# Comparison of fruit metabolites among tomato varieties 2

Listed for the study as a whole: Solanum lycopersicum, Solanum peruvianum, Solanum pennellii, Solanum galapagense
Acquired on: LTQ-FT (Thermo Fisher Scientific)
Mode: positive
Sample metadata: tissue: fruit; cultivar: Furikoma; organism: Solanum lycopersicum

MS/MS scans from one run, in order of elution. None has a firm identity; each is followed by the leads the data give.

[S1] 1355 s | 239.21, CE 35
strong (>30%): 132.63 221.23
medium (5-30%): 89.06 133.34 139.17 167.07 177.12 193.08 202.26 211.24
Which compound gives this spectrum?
Ion formula probably C14H27N2O+. The call may need more than this one scan.

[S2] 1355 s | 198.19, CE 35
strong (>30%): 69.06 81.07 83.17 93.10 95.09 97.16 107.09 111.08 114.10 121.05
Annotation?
Ion formula probably C12H24NO+. The call may need more than this one scan.

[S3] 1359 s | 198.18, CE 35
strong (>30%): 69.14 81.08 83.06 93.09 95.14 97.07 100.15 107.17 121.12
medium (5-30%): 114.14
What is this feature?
Ion formula probably C12H24NO+. The call may need more than this one scan.

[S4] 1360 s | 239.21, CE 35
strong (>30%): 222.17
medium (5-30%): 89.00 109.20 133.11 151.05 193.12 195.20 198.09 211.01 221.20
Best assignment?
Ion formula probably C14H27N2O+. The call may need more than this one scan.

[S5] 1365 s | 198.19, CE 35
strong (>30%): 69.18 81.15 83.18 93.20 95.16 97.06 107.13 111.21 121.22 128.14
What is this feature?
Ion formula probably C12H24NO+. The call may need more than this one scan.

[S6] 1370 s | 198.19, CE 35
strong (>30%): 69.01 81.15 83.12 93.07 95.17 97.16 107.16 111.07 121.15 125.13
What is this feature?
Ion formula probably C12H24NO+. The call may need more than this one scan.

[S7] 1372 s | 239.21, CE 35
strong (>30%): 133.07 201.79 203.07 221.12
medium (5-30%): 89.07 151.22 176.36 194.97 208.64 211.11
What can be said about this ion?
Ion formula probably C14H27N2O+. The call may need more than this one scan.

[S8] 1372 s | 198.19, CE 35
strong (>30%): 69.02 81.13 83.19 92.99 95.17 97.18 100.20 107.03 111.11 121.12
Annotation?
Ion formula probably C12H24NO+. The call may need more than this one scan.

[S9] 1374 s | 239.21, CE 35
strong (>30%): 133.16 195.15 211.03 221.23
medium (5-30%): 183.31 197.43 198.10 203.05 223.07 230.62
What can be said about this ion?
Ion formula probably C14H27N2O+. The call may need more than this one scan.

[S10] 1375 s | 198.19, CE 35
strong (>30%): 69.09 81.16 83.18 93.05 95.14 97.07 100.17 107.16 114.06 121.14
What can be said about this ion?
Ion formula probably C12H24NO+. The call may need more than this one scan.

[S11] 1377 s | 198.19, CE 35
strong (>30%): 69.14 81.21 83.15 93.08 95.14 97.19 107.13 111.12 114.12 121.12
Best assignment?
Ion formula probably C12H24NO+. The call may need more than this one scan.

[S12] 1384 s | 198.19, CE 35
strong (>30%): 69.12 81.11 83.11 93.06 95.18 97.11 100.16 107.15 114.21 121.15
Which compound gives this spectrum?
Ion formula probably C12H24NO+. The call may need more than this one scan.

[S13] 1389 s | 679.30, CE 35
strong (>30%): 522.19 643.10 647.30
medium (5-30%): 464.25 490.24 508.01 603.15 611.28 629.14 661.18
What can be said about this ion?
Ion formula probably C35H43N4O10+. The call may need more than this one scan.

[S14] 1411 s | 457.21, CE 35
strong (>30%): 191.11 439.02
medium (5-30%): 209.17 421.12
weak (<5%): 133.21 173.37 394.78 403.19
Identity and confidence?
Ion formula probably C22H33O10+. The call may need more than this one scan.

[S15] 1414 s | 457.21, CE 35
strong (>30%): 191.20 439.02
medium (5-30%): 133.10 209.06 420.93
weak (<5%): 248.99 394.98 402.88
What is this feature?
Ion formula probably C22H33O10+. The call may need more than this one scan.

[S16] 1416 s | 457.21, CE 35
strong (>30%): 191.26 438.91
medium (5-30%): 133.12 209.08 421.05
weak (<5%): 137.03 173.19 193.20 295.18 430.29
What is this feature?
Ion formula probably C22H33O10+. The call may need more than this one scan.

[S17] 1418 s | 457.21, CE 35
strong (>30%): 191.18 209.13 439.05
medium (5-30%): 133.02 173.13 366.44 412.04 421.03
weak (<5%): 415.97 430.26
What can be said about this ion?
Ion formula probably C22H33O10+. The call may need more than this one scan.

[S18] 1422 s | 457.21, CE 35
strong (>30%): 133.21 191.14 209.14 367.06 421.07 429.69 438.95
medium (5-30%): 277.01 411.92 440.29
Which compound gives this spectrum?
Ion formula probably C22H33O10+. The call may need more than this one scan.

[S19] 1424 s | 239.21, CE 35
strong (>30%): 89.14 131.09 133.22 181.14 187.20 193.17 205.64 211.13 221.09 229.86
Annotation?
Ion formula probably C14H27N2O+. The call may need more than this one scan.

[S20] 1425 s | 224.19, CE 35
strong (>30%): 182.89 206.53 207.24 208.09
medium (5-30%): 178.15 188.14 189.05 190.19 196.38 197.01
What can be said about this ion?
Ion formula probably C10H26NO4+. The call may need more than this one scan. The spectrum may be mixed.

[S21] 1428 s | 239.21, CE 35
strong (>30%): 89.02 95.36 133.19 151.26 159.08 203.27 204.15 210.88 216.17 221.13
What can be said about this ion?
Ion formula probably C14H27N2O+. The call may need more than this one scan.

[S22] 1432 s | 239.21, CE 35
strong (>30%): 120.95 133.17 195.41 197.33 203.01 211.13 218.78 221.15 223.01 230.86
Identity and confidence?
Ion formula probably C14H27N2O+. The call may need more than this one scan.

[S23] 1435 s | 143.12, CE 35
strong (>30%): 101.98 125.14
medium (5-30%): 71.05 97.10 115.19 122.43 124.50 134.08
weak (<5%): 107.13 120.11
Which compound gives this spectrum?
Composition C7H15N2O+; not identified further. A better scan would help confirm this. The spectrum may be mixed.

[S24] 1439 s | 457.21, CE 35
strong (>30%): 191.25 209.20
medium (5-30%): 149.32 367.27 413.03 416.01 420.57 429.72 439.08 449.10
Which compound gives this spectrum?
Ion formula probably C22H33O10+. The call may need more than this one scan.

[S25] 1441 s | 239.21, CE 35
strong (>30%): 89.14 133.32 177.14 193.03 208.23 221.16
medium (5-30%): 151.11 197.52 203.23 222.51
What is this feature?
Ion formula probably C14H27N2O+. The call may need more than this one scan.

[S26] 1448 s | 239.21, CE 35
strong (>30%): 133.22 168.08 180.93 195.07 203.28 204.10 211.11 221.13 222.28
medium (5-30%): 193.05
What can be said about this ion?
Ion formula probably C14H27N2O+. A better scan would help confirm this.

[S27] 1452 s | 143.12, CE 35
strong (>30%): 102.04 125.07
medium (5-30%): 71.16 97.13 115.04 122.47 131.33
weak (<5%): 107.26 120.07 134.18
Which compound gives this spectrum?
Composition C7H15N2O+; not identified further. A better scan would help confirm this.

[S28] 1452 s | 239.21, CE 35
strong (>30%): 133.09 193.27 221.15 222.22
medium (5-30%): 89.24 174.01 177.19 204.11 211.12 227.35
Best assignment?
Ion formula probably C14H27N2O+. A better scan would help confirm this.

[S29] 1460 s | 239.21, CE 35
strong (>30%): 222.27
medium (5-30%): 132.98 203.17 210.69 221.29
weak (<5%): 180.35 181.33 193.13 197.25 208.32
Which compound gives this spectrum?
Ion formula probably C14H27N2O+. A better scan would help confirm this.

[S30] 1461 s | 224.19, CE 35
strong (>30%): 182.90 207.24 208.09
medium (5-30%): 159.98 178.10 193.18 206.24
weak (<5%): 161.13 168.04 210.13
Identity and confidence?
Ion formula probably C10H26NO4+. The call may need more than this one scan.
